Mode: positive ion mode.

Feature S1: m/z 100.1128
- +++ [above 30% of base peak]: 55.055 [C4H7+ (C2H7N lost)], 56.966, 83.086 [C6H11+ (NH3 lost)], 100.113 [C6H14N+ (precursor)]
- ++ [10-30%]: 58.066 [C3H8N+ (C3H6 lost)]
- + [below 10%]: 56.051 [C3H6N+ (C3H8 lost)], 72.082 [C4H10N+ (C2H4 lost)]
Which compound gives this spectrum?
Likely Cyclohexylamine, NC1CCCCC1 (C6H13N, [M+H]+). Likely class: Organonitrogen compounds. Elutes at 411 s.
Candidates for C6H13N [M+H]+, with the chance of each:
  Cyclohexylamine, NC1CCCCC1 79%
  not listed 21%

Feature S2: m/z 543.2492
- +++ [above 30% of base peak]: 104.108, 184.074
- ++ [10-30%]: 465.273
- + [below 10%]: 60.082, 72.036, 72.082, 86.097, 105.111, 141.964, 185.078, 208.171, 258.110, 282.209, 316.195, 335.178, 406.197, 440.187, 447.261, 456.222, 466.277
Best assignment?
Low-mass fragments fit 104.108 C5H14NO+, 86.097 C5H12N+. Commonly read as 104.108 (choline), though other structures fit. Formula: undetermined. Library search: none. Elutes at 418 s.

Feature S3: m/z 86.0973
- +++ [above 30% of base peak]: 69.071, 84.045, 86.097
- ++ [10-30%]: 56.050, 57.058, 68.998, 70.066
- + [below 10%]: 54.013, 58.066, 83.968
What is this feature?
Neutral losses: NH3 to 69.071, C2H4 to 58.066. Low-mass fragments fit 70.066 C4H8N+, 69.071 C5H9+, 58.066 C3H8N+, 56.050 C3H6N+. Commonly read as 70.066 (proline immonium), though other structures fit. Formula: undetermined. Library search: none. Elutes at 427 s.

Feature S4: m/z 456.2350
- +++ [above 30% of base peak]: 104.108 [C5H14NO+], 184.074 [C5H15NO4P+]
- ++ [10-30%]: 86.097 [C5H12N+]
- + [below 10%]: 55.920, 60.082, 64.012, 65.959, 121.042, 250.085, 260.942, 315.955, 438.225
What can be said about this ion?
Ion C19H39NO9P+, likely [M+H]+ of C19H38NO9P; structure open. Likely class: Glycerophospholipids. Elutes at 440 s.
Candidates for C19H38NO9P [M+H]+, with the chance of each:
  CCOC(=O)CCCCCCCC(=O)OCC(O)COP(=O)([O-])OCC[N+](C)(C)C (in silico) 13%
  not listed 87%

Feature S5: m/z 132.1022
- +++ [above 30% of base peak]: 86.097 [C5H12N+ (CH2O2 lost)], 130.160
- ++ [10-30%]: 57.071 [C4H9+ (C2H5NO2 lost)], 74.097 [C4H12N+ (C2H2O2 lost)]
- + [below 10%]: 58.074, 69.071 [C5H9+ (CH5NO2 lost)], 72.082, 75.101, 87.008, 87.101, 132.102 [C6H14NO2+ (precursor)]
Identity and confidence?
The ion is C6H14NO2+. Likely class: Carboxylic acids and derivatives. Elutes at 442 s.

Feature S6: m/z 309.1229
- +++ [above 30% of base peak]: 309.124 [C18H17N2O3+ (precursor)]
- ++ [10-30%]: 281.129 [C17H17N2O2+ (CO lost)]
- + [below 10%]: 64.910, 130.065 [C9H8N+], 152.072 [C8H10NO2+], 164.070, 192.066 [C10H10NO3+], 282.135
What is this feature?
Ion C18H17N2O3+, likely [M+H]+ of C18H16N2O3; structure open. Elutes at 443 s.
Candidates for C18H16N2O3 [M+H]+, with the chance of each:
  COc1cc2c(cc1OC)C(=O)N1Cc3ccccc3C1C=N2 16%
  not listed 84%

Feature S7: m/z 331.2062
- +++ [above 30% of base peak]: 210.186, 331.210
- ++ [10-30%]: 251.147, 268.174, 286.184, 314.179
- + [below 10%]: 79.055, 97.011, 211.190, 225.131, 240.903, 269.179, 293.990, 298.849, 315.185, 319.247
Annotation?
Formula candidates: C16H31N2O3S+ (score 0.46, explains 72%). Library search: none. Elutes at 457 s.

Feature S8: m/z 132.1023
- +++ [above 30% of base peak]: 86.097 [C5H12N+ (CH2O2 lost)], 130.160
- ++ [10-30%]: 57.071 [C4H9+ (C2H5NO2 lost)], 74.097 [C4H12N+ (C2H2O2 lost)]
- + [below 10%]: 58.074, 69.071 [C5H9+ (CH5NO2 lost)], 72.082, 75.101, 87.101, 90.056, 132.103 [C6H14NO2+ (precursor)]
Identity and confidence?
[M+H]+ of C6H13NO2; a weak lead is Leucine, CC(C)CC(N)C(=O)O or something close to it. Elutes at 463 s.
Candidates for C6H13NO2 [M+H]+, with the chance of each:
  Leucine, CC(C)CC(N)C(=O)O 52%
  Isoleucine, CCC(C)C(N)C(=O)O 11%
  Norleucine, CCCCC(N)C(=O)O 3%
  not listed 34%

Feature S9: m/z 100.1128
- +++ [above 30% of base peak]: 55.055 [C4H7+ (C2H7N lost)], 83.086 [C6H11+ (NH3 lost)], 100.113 [C6H14N+ (precursor)]
- ++ [10-30%]: 58.066 [C3H8N+ (C3H6 lost)]
- + [below 10%]: 56.051, 72.082 [C4H10N+ (C2H4 lost)]
Best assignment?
Likely Cyclohexylamine, NC1CCCCC1 (C6H13N, [M+H]+). Likely class: Organonitrogen compounds. Elutes at 464 s.
Candidates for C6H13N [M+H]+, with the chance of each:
  Cyclohexylamine, NC1CCCCC1 72%
  not listed 28%

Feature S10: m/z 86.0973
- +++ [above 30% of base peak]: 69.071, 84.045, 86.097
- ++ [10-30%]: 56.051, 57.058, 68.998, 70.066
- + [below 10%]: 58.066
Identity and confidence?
Neutral losses: NH3 to 69.071, C2H4 to 58.066. Low-mass fragments fit 70.066 C4H8N+, 69.071 C5H9+, 58.066 C3H8N+, 56.051 C3H6N+. Commonly read as 70.066 (proline immonium), though other structures fit. Formula: undetermined. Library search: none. Elutes at 480 s.

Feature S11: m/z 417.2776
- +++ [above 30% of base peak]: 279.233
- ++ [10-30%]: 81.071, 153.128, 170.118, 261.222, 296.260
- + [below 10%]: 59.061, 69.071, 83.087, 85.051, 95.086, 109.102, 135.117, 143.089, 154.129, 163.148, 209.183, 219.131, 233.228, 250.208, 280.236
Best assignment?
Low-mass fragments fit 109.102 C8H13+, 95.086 C7H11+, 83.087 C6H11+, 81.071 C6H9+, 69.071 C5H9+, 59.061 C2H7N2+. Formula candidates: C21H41N2O4S+ (score 0.20, explains 82%). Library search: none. Elutes at 497 s.

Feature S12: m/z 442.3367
- +++ [above 30% of base peak]: 59.050 [C3H7O+]
- ++ [10-30%]: 92.043, 117.091 [C6H13O2+]
- + [below 10%]: 57.035 [C3H5O+], 99.082, 156.916, 170.140, 175.132, 209.794, 260.899, 271.056, 363.385
Best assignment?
Likely PPG (7), CC(O)COC(C)COC(C)COC(C)COC(C)COC(C)COC(C)CO (C21H44O8, [M+NH4]+). Likely class: Organooxygen compounds. Elutes at 497 s.
Candidates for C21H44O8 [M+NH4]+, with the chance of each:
  PPG (7), CC(O)COC(C)COC(C)COC(C)COC(C)COC(C)COC(C)CO 82%
  CC(O)COCC(C)OCC(C)OCC(C)OCC(C)OCC(C)OCC(C)O 3%
  not listed 15%

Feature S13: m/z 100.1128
- +++ [above 30% of base peak]: 55.055 [C4H7+ (C2H7N lost)], 83.086 [C6H11+ (NH3 lost)], 100.113 [C6H14N+ (precursor)]
- ++ [10-30%]: 58.066 [C3H8N+ (C3H6 lost)]
- + [below 10%]: 56.966, 72.082
What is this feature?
Likely Cyclohexylamine, NC1CCCCC1 (C6H13N, [M+H]+). Likely class: Organonitrogen compounds. Elutes at 499 s.
Candidates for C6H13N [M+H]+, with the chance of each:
  Cyclohexylamine, NC1CCCCC1 72%
  not listed 28%

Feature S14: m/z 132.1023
- +++ [above 30% of base peak]: 86.097 [C5H12N+ (CH2O2 lost)], 130.160
- ++ [10-30%]: 57.071 [C4H9+ (C2H5NO2 lost)], 74.097 [C4H12N+ (C2H2O2 lost)]
- + [below 10%]: 58.074, 69.071 [C5H9+ (CH5NO2 lost)], 75.101, 87.100, 132.102 [C6H14NO2+ (precursor)]
Which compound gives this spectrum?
[M+H]+ of C6H13NO2; a weak lead is Leucine, CC(C)CC(N)C(=O)O or something close to it. Likely class: Carboxylic acids and derivatives. Elutes at 505 s.
Candidates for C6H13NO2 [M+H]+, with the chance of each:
  Leucine, CC(C)CC(N)C(=O)O 52%
  Isoleucine, CCC(C)C(N)C(=O)O 11%
  Norleucine, CCCCC(N)C(=O)O 3%
  not listed 34%

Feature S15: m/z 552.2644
- +++ [above 30% of base peak]: 69.035 [C4H5O+]
- ++ [10-30%]: 87.045 [C4H7O2+], 155.071 [C8H11O3+]
- + [below 10%]: 70.038, 191.090, 207.087, 250.094, 298.954, 302.882
Annotation?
Likely CC(O)CC(=O)OC(C)CC(=O)OC(C)CC(=O)OC(C)CC(=O)OC(C)CC(=O)OC(C)CC(=O)O (C24H38O13, [M+NH4]+). Likely class: Carboxylic acids and derivatives. Elutes at 514 s.
Candidates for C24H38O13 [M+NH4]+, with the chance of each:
  CC(O)CC(=O)OC(C)CC(=O)OC(C)CC(=O)OC(C)CC(=O)OC(C)CC(=O)OC(C)CC(=O)O 77%
  not listed 23%

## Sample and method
Organism or sample type: Homo sapiens
Instrument: Q Exactive
Material: cultured cells
Project: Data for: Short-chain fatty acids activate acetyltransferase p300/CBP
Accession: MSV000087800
